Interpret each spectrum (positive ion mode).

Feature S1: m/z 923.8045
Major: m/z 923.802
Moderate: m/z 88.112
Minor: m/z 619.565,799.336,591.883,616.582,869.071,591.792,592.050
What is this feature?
Ion formula C58H108NaO6+; adduct and structure open. This ion alone may not settle the call.

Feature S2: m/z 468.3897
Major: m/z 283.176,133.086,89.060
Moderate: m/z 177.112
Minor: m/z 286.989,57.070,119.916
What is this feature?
C24H54NO7+; most likely C24H50O7 as [M+NH4]+. No structure assigned. Class: Organooxygen compounds.
Possible structures for C24H50O7 [M+NH4]+ (probability): Hexaethylene glycol monododecyl ether, CCCCCCCCCCCCOCCOCCOCCOCCOCCOCCO, p=15%; CCCCCCCCCCC(C)OCCOCCOCCOCCOCCOCCO (in silico), p=5%; CCCCCCCC(CCCC)OCCOCCOCCOCCOCCOCCO, p=4%; other, p=76%

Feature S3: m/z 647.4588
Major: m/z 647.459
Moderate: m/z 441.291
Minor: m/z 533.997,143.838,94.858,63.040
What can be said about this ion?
[M+H]+ of C42H63O3P; best candidate, uncertain: Irgafos 168, CC(C)(C)c1ccc(OP(Oc2ccc(C(C)(C)C)cc2C(C)(C)C)Oc2ccc(C(C)(C)C)cc2C(C)(C)C)c(C(C)(C)C)c1.
Possible structures for C42H63O3P [M+H]+ (probability): Irgafos 168, CC(C)(C)c1ccc(OP(Oc2ccc(C(C)(C)C)cc2C(C)(C)C)Oc2ccc(C(C)(C)C)cc2C(C)(C)C)c(C(C)(C)C)c1, p=67%; other, p=33%

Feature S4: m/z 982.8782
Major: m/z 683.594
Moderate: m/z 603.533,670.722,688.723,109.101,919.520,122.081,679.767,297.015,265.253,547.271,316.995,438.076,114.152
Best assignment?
Assigned ions: 670.722 C47H92N+, 603.533 C39H71O4+, 265.253 C18H33O+, 109.101 C8H13+. Ion formula C63H116NO6+; adduct and structure open.

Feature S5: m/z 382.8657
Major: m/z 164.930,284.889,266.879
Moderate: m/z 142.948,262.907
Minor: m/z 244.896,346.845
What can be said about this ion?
Reads as inorganic or metal-containing ion.

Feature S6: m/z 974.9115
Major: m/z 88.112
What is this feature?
Ion formula probably C62H120NO6+. Class: Glycerolipids. A better scan would help confirm this.

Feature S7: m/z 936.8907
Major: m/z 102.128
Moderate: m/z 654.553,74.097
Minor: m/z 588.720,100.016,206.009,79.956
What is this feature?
Fragments with one fitting formula: 102.128 C6H16N+, 74.097 C4H12N+. No confident formula. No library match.

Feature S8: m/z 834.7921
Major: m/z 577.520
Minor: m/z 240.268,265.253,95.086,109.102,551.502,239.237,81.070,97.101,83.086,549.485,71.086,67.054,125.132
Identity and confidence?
Ion formula probably C53H104NO5+.

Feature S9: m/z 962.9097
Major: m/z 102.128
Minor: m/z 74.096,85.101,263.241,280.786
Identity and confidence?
Fragments with one fitting formula: 102.128 C6H16N+, 85.101 C6H13+, 74.096 C4H12N+. No confident formula. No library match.

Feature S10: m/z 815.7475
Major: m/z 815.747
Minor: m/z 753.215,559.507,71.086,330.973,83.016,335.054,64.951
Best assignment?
Ion formula C51H100NaO5+; adduct and structure open. This ion alone may not settle the call.

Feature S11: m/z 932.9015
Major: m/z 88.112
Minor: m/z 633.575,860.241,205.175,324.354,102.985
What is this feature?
Ion formula probably C60H118NO5+.

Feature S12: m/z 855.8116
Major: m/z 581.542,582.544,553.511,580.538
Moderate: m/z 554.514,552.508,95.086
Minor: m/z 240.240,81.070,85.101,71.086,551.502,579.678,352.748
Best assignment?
Fragments with one fitting formula: 95.086 C7H11+, 85.101 C6H13+, 81.070 C6H9+, 71.086 C5H11+. No confident formula. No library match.

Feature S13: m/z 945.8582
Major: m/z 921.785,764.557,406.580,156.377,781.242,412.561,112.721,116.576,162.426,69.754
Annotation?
Ion formula probably C59H113N2O6+. This ion alone may not settle the call. Much of the strong signal is not assigned to this ion.

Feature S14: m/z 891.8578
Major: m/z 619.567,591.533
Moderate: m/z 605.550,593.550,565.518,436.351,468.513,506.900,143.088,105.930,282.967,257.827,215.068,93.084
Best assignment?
Ion formula probably C57H112NO5+.

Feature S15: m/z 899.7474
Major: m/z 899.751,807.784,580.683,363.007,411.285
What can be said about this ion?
Ion formula C55H104KO6+; adduct and structure open. This ion alone may not settle the call.

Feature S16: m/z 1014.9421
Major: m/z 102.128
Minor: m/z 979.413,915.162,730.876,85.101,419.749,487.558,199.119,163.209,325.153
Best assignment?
Ion formula probably C65H124NO6+.

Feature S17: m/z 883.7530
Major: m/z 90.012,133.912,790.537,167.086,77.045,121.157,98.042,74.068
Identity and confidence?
Ion formula probably C55H104KO5+. This ion alone may not settle the call.

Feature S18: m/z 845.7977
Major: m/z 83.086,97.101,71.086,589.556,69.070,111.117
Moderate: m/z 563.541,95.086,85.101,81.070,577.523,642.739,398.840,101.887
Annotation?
Fragments with one fitting formula: 111.117 C8H15+, 97.101 C7H13+, 83.086 C6H11+, 71.086 C5H11+, 69.070 C5H9+. No confident formula. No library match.

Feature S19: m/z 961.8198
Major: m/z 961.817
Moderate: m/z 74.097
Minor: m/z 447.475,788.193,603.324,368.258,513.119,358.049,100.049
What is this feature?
Ion formula C61H110NaO6+; adduct and structure open. This ion alone may not settle the call.

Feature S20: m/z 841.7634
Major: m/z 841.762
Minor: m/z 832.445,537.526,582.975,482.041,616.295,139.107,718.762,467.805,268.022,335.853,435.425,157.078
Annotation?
Ion formula probably C53H102NaO5+. This ion alone may not settle the call.

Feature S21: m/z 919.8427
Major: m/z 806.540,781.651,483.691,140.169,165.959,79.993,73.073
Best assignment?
Ion formula probably C57H111N2O6+. This ion alone may not settle the call. Much of the strong signal is not assigned to this ion.

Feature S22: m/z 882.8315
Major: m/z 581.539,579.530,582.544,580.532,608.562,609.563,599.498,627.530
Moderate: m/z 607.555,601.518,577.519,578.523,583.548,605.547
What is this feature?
Ion formula probably C54H109N2O6+. What was isolated is the M+1 isotope of that ion.

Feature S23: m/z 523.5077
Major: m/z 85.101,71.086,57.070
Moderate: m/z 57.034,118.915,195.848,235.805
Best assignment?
Fragments: 85.101 C6H13+, 71.086 C5H11+, 57.070 C4H9+, 57.034 C3H5O+. Ion formula probably C34H67O3+.

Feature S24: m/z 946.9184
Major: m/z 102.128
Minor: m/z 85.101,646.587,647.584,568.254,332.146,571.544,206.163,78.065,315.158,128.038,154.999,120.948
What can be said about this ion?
Ion formula probably C61H120NO5+. The call may need more than this one scan.

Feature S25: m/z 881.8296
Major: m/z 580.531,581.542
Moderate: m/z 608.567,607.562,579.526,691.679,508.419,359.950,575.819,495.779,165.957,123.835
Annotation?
Ion formula probably C54H109N2O6+.

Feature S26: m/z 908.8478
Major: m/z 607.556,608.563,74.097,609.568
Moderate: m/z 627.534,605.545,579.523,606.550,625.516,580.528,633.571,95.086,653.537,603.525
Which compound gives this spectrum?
Fragments with one fitting formula: 95.086 C7H11+, 74.097 C4H12N+. No confident formula. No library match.

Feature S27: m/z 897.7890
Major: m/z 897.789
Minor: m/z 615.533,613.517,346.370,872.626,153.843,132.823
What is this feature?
Ion formula probably C56H106NaO6+.

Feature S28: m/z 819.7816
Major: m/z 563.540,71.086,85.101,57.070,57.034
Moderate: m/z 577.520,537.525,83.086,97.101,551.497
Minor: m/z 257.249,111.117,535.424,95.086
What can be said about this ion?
Fragments: 563.540 C37H71O3+, 85.101 C6H13+, 71.086 C5H11+, 57.070 C4H9+. C53H103O5+; most likely C53H102O5 as [M+H]+. No structure assigned.

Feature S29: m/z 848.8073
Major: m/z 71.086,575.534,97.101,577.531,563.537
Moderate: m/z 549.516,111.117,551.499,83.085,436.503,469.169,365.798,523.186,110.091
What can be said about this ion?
Ion formula probably C54H106NO5+.

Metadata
Organism: Homo sapiens
Instrument: Thermo Q Exactive Orbitrap
This injection: genotype: wild type control; strain: 22Rv1; material: prostate cancer cells; extract: butanol-methanol 1:1; chromatography: Reversed phase; Acquity CSH C18 (100 x 2.1mm, 1.7um); condition: 22rv1_CTL
Project: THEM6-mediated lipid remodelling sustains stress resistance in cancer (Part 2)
